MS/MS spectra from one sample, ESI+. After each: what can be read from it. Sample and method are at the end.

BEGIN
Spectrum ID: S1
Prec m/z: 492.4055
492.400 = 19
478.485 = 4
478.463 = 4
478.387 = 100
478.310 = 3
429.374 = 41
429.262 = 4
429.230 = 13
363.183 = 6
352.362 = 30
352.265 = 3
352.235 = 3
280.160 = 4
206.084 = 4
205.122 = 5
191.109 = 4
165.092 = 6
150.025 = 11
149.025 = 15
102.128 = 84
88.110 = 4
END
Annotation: Tentative composition C30H54NO4+. Estimated probability 0.53. RT 8.0 min.
Assigned peaks: 478.387 = C29H52NO4+ (CH2 lost); 429.374 = C29H49O2+ (CH5NO2 lost); 205.122 = C13H17O2+; 165.092 = C10H13O2+; 149.025 = C8H5O3+; 102.128 = C6H16N+

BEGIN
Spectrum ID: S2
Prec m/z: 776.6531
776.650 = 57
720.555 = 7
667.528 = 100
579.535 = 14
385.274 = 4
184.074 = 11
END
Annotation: Tentative composition C44H91NO7P+. Much of the strong signal is not assigned to this ion. RT 8.0 min.

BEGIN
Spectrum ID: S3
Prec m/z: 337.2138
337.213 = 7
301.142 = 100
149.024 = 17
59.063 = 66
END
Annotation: Likely metal adduct ion. Estimated probability 0.54. RT 8.0 min.

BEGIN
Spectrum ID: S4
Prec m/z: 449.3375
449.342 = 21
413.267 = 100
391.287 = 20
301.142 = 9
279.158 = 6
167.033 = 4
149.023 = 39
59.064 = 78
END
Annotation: Tentative composition C31H45O2+. Possibly formed in the source. Much of the strong signal is not assigned to this ion. RT 8.0 min.

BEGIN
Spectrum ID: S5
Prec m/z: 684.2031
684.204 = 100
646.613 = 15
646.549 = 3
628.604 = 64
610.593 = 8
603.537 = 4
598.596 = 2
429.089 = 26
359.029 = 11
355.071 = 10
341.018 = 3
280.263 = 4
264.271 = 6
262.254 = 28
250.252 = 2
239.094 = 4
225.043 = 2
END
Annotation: Likely siloxane background ion. This scan alone may not settle the call. Estimated probability 0.93. RT 8.1 min.

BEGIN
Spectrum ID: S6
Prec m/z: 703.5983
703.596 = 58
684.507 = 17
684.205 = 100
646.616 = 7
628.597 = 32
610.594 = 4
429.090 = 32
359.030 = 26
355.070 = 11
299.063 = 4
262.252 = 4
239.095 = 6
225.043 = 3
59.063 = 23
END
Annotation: Tentative composition C43H79N2O5+. This ion alone may not settle the call. Much of the strong signal is not assigned to this ion. RT 8.1 min.

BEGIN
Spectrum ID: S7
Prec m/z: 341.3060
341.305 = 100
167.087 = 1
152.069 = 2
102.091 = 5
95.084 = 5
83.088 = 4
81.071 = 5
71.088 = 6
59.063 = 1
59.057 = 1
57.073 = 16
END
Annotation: Tentative composition C21H41O3+. Possibly formed in the source. RT 8.1 min.

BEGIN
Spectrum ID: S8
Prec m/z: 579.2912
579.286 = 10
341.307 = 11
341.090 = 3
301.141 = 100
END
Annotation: The ion is C32H44NaO8+. This scan alone may not settle the call. Estimated probability 0.96. RT 8.1 min.
Assigned peaks: 301.141 = C16H22NaO4+

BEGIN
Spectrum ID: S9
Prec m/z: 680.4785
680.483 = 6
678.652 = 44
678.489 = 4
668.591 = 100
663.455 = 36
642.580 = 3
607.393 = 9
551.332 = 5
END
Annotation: Tentative composition C42H67NO4P+. Much of the strong signal is not assigned to this ion. RT 8.1 min.

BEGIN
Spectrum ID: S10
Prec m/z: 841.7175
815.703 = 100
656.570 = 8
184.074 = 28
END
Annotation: Likely the lipid SM 44:2;O2 (C49H97N2O6P, [M+H]+). This scan alone may not settle the call. Estimated probability 0.80. RT 8.1 min.
Assigned peaks: 815.703 = C47H96N2O6P+ (C2H2 lost); 184.074 = C5H15NO4P+

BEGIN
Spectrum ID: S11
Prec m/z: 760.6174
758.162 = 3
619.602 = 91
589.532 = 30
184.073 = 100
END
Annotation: Tentative composition C43H87NO7P+. This scan alone may not settle the call. Estimated probability 0.77. RT 8.2 min.
Assigned peaks: 619.602 = C41H79O3+; 589.532 = C35H74O4P+; 184.073 = C5H15NO4P+

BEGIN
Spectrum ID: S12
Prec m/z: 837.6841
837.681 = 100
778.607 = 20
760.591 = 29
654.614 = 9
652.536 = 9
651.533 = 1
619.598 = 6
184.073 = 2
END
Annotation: Tentative composition C47H95N2NaO6P+. RT 8.2 min.

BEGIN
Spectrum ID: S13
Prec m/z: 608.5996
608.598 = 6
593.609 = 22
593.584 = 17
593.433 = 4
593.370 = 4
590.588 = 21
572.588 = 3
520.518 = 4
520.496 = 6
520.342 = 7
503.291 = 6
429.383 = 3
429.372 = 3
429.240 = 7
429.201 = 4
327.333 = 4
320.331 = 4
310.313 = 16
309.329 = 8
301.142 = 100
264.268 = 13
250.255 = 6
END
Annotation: Tentative composition C39H78NO3+. Much of the strong signal is not assigned to this ion. RT 8.2 min.

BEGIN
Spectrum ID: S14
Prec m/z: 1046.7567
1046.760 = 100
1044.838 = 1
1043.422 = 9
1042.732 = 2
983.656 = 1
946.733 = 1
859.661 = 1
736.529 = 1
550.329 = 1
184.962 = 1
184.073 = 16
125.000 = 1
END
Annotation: Likely formula C64H104NO8P ([M+H]+, ion C64H105NO8P+). Estimated probability 0.79. RT 8.2 min.
Assigned peaks: 1046.760 = C64H105NO8P+ precursor; 184.073 = C5H15NO4P+; 125.000 = C2H6O4P+

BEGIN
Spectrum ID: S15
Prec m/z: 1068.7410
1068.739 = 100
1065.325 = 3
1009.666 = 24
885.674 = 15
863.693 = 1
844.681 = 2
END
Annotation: Likely formula C64H104NO8P ([M+Na]+, ion C64H104NNaO8P+). This scan alone may not settle the call. Estimated probability 0.72. RT 8.2 min.
Assigned peaks: 1068.739 = C64H104NNaO8P+ precursor; 1009.666 = C61H95NaO8P+ (C3H9N lost)

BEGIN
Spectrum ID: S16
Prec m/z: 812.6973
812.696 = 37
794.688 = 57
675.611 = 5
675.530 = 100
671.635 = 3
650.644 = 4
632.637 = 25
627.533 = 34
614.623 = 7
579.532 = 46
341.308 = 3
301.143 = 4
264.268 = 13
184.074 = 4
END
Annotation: Tentative composition C48H94NO8+. Estimated probability 0.76. RT 8.4 min.
Assigned peaks: 812.696 = C48H94NO8+ precursor; 794.688 = C48H92NO7+ (H2O lost); 675.611 = C40H83O7+; 650.644 = C42H84NO3+; 632.637 = C42H82NO2+; 614.623 = C42H80NO+; 579.532 = C37H71O4+; 264.268 = C18H34N+

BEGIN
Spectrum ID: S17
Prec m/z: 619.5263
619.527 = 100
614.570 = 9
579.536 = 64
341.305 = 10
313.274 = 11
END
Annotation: Tentative composition C37H72NaO5+. RT 8.4 min.
Assigned peaks: 619.527 = C37H72NaO5+ precursor; 341.305 = C21H41O3+; 313.274 = C19H37O3+

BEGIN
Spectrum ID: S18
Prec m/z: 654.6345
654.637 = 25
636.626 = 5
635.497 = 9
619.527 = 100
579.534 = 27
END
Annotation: Tentative composition C41H84NO4+. This scan alone may not settle the call. Much of the strong signal is not assigned to this ion. RT 8.4 min.

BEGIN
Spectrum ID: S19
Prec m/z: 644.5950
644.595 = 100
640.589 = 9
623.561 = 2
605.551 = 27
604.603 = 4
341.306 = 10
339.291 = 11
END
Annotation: Tentative composition C40H79NNaO3+. RT 8.4 min.

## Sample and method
Organism: Mus musculus
Material: retinal tissue
Genotype: ABCA1/ABCG1 double knockout, RPE specific (Tyrosinase Cre)
Method: QTOF positive mode
Sex: male
Time: 1 year old
Title: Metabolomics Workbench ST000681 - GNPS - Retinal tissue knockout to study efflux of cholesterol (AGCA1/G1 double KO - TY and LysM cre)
